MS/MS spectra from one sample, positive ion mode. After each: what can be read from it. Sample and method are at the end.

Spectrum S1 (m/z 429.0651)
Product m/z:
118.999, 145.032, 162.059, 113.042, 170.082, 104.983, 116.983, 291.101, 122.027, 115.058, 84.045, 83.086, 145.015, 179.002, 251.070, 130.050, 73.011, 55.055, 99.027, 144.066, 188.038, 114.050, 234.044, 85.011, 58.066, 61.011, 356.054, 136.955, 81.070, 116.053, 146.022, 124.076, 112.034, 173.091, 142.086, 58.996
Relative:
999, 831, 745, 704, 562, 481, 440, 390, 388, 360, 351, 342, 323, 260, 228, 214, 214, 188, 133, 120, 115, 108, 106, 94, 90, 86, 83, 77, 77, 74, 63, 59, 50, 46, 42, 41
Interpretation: Small ions: 170.082 C8H12NO3+, 144.066 C6H10NO3+, 130.050 C5H8NO3+, 124.076 C7H10NO+, 84.045 C4H6NO+, 83.086 C6H11+, 81.070 C6H9+, 58.066 C3H8N+, 55.055 C4H7+. Commonly read as 84.045 (glutamate or glutamine fragment), though other structures fit. Formula: undetermined. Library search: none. tR 453 s.

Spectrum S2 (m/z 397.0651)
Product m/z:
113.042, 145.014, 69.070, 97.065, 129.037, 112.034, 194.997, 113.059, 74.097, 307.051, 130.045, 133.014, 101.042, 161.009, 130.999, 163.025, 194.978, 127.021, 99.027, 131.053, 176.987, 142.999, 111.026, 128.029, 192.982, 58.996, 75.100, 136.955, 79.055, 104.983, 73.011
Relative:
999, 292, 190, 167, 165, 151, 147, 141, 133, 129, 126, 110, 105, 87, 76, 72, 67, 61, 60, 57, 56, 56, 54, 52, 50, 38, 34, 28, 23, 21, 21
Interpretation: Small ions: 97.065 C6H9O+, 74.097 C4H12N+, 69.070 C5H9+. Formula: undetermined. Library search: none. tR 472 s.

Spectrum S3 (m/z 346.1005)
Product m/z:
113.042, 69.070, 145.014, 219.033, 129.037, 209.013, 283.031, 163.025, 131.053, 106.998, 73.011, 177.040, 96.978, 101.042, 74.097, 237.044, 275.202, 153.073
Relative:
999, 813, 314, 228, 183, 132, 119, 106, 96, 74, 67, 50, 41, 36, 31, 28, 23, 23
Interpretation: Small ions: 69.070 C5H9+. Formula: undetermined. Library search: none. tR 459 s.

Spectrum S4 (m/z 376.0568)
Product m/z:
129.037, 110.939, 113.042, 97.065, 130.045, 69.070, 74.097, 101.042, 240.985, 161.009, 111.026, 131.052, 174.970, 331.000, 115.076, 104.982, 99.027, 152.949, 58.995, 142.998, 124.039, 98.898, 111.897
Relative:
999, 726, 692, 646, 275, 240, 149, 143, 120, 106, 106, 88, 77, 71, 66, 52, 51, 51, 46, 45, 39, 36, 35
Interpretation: Small ions: 115.076 C6H11O2+, 97.065 C6H9O+, 74.097 C4H12N+, 69.070 C5H9+. Formula: undetermined. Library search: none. tR 461 s.

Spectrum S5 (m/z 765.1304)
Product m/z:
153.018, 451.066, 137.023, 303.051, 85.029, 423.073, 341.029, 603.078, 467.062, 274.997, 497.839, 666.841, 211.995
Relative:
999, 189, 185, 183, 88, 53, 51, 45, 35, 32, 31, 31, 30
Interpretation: C36H29O19+; most likely C36H28O19 as [M+H]+. No structure assigned. Class: Flavonoids. tR 467 s.
Ranked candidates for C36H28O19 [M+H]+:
O=C1c2c(O)cc(O)cc2OC2(c3ccc(O)c(O)c3)OC12c1c(O)cc(O)c2c(=O)c(OC3OC(CO)C(O)C(O)C3O)c(-c3ccc(O)c(O)c3)oc12 (in silico), p=0.12
O=C1c2c(O)cc(OC3OC(CO)C(O)C(O)C3O)cc2OC2(c3ccc(O)c(O)c3)OC12c1c(O)cc(O)c2c(=O)c(O)c(-c3ccc(O)c(O)c3)oc12 (in silico), p=0.05
O=C1c2c(O)cc(O)cc2OC2(c3ccc(O)c(O)c3)OC12c1c(O)cc(O)c2c(=O)c(O)c(-c3ccc(OC4OC(CO)C(O)C(O)C4O)c(O)c3)oc12, p=0.04
none of these, p=0.79
Fragment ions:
85.029 = C4H5O2+
137.023 = C7H5O3+
153.018 = C7H5O4+
303.051 = C15H11O7+
341.029 = C17H9O8+
423.073 = C22H15O9+
451.066 = C23H15O10+
603.078 = C30H19O14+

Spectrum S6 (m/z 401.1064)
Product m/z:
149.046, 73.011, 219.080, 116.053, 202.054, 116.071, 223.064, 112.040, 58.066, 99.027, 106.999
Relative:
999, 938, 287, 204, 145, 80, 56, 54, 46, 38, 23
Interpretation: Small ions: 116.071 C5H10NO2+, 112.040 C5H6NO2+. Formula: undetermined. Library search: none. tR 458 s.

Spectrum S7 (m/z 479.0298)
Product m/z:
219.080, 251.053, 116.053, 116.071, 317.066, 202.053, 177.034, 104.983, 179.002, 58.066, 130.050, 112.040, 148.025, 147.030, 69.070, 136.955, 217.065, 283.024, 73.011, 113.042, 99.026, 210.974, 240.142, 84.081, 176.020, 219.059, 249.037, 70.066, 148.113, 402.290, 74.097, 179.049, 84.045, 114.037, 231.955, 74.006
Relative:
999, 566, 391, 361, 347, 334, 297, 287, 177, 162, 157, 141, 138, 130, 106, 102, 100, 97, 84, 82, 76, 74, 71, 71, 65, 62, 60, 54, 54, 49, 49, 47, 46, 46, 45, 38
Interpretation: Small ions: 130.050 C5H8NO3+, 116.071 C5H10NO2+, 112.040 C5H6NO2+, 84.081 C5H10N+, 70.066 C4H8N+, 69.070 C5H9+, 58.066 C3H8N+. Formula: undetermined. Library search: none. tR 453 s.

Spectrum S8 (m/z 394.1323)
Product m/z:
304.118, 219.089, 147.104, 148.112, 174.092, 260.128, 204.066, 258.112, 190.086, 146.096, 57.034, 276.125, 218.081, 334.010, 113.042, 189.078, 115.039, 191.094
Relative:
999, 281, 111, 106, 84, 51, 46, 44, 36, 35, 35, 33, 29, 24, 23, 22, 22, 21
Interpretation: Formula candidates: C19H24NO6S+, score 0.83. Under C19H24NO6S+: fragment formulas: 304.118 C16H18NO5+, 260.128 C15H18NO3+, 258.112 C15H16NO3+, 204.066 C11H10NO3+, 174.092 C11H12NO+, 148.112 C10H14N+. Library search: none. tR 455 s.

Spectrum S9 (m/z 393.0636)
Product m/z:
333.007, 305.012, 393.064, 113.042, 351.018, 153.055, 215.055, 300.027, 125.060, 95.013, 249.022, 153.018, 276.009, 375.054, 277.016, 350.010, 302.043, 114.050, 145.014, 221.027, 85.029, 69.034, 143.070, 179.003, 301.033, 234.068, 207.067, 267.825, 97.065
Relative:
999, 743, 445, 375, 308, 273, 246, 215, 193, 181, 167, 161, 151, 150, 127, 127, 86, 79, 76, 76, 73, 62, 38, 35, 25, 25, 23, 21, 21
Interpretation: Losses from the precursor: C3H6 to 351.018. Formula candidates: C18H17O8S+, score 0.66; C10H21N2O10S2+, score 0.12. Under C18H17O8S+: assigned ions: 375.054 C18H15O7S+, 351.018 C15H11O8S+, 333.007 C15H9O7S+, 305.012 C14H9O6S+, 277.016 C13H9O5S+, 249.022 C12H9O4S+, 221.027 C11H9O3S+, 215.055 C9H11O6+, 153.055 C8H9O3+, 153.018 C7H5O4+, 145.014 C5H5O5+, 125.060 C7H9O2+, 113.042 C6H9S+, 95.013 C5H3O2+, 85.029 C4H5O2+, 69.034 C4H5O+. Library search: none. tR 453 s.

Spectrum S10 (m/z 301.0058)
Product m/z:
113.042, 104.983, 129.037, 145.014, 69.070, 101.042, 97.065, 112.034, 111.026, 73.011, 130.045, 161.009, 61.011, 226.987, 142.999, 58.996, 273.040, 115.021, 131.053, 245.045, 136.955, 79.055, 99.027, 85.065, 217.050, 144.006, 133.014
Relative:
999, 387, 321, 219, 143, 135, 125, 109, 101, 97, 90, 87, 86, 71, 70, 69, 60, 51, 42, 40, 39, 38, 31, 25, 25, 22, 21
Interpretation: Small ions: 97.065 C6H9O+, 69.070 C5H9+. Formula: undetermined. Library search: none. tR 468 s.

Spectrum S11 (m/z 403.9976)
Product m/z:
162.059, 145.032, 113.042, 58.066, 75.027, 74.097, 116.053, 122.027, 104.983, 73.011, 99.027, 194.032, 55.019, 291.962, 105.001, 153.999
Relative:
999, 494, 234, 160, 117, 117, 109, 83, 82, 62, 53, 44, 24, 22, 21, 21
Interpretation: Small ions: 74.097 C4H12N+, 58.066 C3H8N+. Formula: undetermined. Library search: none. tR 458 s.

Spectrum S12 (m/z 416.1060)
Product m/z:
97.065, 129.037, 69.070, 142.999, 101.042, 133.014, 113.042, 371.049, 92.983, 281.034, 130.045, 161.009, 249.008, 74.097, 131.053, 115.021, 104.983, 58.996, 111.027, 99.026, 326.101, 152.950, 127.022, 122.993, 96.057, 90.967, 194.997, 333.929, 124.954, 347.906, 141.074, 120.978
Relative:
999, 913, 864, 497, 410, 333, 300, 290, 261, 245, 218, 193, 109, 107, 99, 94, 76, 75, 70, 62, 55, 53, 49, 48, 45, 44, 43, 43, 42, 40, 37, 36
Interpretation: Losses from the precursor: C2H7N to 371.049. Small ions: 97.065 C6H9O+, 74.097 C4H12N+, 69.070 C5H9+. Formula: undetermined. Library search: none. tR 456 s.

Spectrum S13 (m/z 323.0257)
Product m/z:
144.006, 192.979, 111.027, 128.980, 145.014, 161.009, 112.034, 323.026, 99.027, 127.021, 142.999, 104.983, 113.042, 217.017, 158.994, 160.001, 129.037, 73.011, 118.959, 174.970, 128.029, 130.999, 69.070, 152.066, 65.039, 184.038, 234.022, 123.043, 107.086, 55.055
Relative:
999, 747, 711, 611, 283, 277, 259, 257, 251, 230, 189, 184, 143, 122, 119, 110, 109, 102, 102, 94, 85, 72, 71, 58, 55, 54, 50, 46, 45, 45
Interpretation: Small ions: 69.070 C5H9+, 65.039 C5H5+. Formula: undetermined. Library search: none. tR 456 s.

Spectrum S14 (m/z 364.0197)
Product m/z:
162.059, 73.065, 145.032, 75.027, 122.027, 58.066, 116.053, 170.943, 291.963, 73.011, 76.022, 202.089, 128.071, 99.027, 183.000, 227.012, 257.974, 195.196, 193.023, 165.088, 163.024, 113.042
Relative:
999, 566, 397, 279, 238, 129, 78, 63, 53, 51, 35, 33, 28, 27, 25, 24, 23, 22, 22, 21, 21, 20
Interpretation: Small ions: 73.065 C4H9O+, 58.066 C3H8N+. Formula: undetermined. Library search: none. tR 457 s.

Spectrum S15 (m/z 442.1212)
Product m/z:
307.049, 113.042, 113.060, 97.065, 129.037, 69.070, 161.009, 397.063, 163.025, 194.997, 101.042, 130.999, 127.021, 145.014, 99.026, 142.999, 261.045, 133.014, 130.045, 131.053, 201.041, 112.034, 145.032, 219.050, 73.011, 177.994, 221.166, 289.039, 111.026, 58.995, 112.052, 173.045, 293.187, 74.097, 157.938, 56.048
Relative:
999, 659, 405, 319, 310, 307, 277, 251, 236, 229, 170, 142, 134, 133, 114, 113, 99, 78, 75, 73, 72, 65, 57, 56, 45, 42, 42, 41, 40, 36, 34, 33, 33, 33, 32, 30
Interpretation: Losses from the precursor: C2H7N to 397.063. Small ions: 113.060 C6H9O2+, 97.065 C6H9O+, 69.070 C5H9+. Formula: undetermined. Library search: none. tR 470 s.

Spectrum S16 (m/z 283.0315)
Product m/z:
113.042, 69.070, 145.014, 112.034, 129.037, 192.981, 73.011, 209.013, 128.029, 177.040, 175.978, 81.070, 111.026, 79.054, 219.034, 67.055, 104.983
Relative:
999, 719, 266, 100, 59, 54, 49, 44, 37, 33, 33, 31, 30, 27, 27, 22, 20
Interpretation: Small ions: 69.070 C5H9+. Formula candidates: C10H11N4O2S2+, score 0.11. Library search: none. tR 459 s.

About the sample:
Acquired on: Q Exactive
Material: Onions
Extract: methanol-water 4:1
Method: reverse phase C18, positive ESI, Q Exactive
Project: Burger ingredients common human diet
Accession: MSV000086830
